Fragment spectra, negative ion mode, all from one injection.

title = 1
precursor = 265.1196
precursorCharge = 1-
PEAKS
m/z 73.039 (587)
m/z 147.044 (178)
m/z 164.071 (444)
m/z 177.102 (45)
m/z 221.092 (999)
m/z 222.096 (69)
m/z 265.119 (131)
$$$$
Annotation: The ion is C13H17N2O4-. RT 5.2 min. CE 30.

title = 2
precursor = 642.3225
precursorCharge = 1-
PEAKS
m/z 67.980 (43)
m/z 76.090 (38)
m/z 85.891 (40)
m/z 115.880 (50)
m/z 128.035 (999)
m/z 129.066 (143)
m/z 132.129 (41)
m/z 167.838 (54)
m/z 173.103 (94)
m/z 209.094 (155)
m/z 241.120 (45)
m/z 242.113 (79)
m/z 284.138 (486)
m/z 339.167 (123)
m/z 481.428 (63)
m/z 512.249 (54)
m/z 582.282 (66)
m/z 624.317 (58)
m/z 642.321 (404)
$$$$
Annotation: No confident formula. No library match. RT 6.0 min. CE 30.

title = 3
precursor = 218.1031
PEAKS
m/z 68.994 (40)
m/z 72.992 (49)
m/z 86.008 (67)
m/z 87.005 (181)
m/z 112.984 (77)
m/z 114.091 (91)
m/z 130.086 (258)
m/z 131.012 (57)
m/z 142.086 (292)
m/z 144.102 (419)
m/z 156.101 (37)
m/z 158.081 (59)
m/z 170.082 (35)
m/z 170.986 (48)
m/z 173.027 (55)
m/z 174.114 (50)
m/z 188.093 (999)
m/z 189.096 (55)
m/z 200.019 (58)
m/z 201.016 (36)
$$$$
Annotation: Ion C9H16NO5-, likely [M-H]- of C9H17NO5; structure open. RT 6.8 min. CE 30.

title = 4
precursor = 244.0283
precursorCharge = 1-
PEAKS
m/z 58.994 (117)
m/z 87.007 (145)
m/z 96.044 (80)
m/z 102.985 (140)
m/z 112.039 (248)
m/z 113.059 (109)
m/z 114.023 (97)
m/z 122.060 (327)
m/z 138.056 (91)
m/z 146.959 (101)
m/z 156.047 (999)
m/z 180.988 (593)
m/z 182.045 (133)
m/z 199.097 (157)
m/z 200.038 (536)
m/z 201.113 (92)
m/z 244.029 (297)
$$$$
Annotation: Tentative composition C9H10NO5S-. RT 7.0 min. CE 30.
Annotated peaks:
- 87.007: C3H3O3-
- 96.044: C5H6NO-
- 102.985: C3H3O2S-
- 112.039: C5H6NO2-
- 113.059: C6H9O2-
- 122.060: C7H8NO-
- 156.047: C7H10NOS- (C2O4 lost)

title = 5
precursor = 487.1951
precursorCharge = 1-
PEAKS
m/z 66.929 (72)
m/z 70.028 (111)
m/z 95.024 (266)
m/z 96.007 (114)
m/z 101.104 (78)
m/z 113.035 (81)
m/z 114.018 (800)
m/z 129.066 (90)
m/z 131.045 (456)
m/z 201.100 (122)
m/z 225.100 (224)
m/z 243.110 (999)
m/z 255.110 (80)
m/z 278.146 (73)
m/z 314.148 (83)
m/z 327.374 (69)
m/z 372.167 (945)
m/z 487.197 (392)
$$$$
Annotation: No confident formula. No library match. RT 7.0 min. CE 30.

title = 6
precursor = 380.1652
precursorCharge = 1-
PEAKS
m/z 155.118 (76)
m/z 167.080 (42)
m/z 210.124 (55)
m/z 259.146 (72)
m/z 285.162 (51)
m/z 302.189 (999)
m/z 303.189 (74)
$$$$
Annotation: Tentative composition C18H26N3O4S-. RT 8.1 min. CE 30.

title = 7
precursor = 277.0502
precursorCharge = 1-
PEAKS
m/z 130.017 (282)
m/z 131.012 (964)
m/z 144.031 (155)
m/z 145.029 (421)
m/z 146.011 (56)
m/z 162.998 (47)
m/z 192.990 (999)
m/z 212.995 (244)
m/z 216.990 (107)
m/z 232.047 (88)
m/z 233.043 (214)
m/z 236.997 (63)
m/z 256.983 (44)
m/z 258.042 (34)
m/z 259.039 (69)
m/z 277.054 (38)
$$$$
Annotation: Ranked ion formulas (unconfirmed): C12H10ClN4O2- (score 0.11, explains 65%). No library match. RT 10.4 min. CE 30.

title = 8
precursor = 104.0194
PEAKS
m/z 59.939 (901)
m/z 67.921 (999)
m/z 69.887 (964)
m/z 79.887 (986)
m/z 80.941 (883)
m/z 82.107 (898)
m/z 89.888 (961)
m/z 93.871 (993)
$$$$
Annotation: Likely inorganic or metal-containing ion. RT 10.7 min. CE 30.

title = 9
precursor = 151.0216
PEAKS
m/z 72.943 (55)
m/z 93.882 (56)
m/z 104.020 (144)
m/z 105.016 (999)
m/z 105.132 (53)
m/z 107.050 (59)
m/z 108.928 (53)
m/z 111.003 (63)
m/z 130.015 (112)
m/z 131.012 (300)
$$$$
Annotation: Neutral losses: CH2O2 to 105.016. No confident formula. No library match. RT 12.1 min. CE 30.

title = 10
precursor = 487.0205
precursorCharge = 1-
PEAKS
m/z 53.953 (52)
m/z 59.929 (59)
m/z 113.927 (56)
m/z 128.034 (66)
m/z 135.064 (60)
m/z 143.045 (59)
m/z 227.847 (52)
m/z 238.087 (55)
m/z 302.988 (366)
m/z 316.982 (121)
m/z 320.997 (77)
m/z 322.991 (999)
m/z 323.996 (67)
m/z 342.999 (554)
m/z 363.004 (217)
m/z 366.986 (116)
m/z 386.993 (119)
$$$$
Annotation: No confident formula. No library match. RT 13.3 min. CE 30.

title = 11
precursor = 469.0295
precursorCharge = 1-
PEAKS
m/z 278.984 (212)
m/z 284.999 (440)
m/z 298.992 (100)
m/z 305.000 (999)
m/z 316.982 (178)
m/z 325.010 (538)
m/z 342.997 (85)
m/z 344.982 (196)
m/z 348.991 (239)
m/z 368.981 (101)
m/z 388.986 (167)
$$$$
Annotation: Ranked ion formulas (unconfirmed): C17H14N2O12P- (score 0.29, explains 100%). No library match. RT 13.5 min. CE 30.

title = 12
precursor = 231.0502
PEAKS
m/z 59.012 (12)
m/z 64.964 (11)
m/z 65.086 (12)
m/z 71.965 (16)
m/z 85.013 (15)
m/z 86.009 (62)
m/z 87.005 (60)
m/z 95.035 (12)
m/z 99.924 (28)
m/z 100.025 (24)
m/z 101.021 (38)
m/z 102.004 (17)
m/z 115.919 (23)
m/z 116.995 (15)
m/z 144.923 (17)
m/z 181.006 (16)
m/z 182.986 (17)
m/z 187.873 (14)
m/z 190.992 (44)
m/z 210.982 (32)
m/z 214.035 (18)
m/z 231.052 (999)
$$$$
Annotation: Likely magnesium adduct ion: MgC10H8N4Na-. RT 14.4 min. CE 30.

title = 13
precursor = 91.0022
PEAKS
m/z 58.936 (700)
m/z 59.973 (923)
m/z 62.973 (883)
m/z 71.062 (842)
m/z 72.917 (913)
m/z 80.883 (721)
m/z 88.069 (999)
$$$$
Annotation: Likely inorganic or metal-containing ion. RT 16.9 min. CE 30.

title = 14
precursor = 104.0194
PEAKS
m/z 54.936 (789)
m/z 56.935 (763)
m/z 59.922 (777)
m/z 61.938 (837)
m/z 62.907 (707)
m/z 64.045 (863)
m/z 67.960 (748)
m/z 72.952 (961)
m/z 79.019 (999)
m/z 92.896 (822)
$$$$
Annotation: Likely inorganic or metal-containing ion. RT 17.5 min. CE 30.

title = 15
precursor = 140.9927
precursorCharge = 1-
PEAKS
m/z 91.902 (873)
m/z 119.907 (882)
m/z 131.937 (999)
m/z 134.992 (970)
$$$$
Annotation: Likely inorganic or metal-containing ion. RT 18.5 min. CE 30.

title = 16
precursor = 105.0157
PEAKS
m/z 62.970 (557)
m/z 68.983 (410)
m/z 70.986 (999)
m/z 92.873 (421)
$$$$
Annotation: Likely inorganic or metal-containing ion. RT 18.7 min. CE 30.

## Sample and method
Sample origin: Homo sapiens
Acquired on: Agilent 6545 QTOF
Study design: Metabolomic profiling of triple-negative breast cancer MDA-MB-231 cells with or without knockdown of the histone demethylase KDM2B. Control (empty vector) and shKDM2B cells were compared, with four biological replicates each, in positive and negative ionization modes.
Sample: extract: 80% methanol; genotype: control (empty vector); strain: MDA-MB-231; material: breast cancer cells; chromatography: Reversed phase; Agilent InfityLab Poroshell 120 SB-C18 (100 x 2.1mm, 2.7um)
Dataset: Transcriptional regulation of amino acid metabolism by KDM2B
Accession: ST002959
